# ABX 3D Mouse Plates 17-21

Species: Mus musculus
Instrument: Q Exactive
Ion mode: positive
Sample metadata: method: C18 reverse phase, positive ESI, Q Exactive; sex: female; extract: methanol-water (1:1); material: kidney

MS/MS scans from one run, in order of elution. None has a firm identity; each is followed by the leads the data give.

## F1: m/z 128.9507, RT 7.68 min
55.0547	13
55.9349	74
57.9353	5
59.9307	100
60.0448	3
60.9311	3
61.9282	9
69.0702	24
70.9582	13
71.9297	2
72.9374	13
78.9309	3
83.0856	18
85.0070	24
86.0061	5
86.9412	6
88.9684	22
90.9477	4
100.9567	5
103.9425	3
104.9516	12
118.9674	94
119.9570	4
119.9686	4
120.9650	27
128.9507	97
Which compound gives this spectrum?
Likely inorganic or metal-containing ion.

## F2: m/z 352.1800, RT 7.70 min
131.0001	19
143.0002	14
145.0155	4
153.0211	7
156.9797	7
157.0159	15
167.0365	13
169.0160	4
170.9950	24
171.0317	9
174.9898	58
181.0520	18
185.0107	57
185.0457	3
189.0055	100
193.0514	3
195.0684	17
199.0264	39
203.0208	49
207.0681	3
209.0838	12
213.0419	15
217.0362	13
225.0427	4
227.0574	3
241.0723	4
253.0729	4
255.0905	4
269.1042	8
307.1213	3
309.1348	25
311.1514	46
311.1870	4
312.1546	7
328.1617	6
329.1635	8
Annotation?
Likely metal adduct ion.

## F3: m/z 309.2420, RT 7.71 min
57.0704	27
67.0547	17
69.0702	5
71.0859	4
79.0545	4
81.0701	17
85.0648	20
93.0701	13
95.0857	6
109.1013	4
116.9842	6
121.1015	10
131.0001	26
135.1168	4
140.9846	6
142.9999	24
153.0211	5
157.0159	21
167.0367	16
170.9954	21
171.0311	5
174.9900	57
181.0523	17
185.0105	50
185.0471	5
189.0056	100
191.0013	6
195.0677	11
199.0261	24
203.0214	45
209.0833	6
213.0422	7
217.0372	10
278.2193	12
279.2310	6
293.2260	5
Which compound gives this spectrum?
Ion formula C19H33O3+; adduct and structure open. This scan alone may not settle the call. Much of the strong signal is not assigned to this ion.
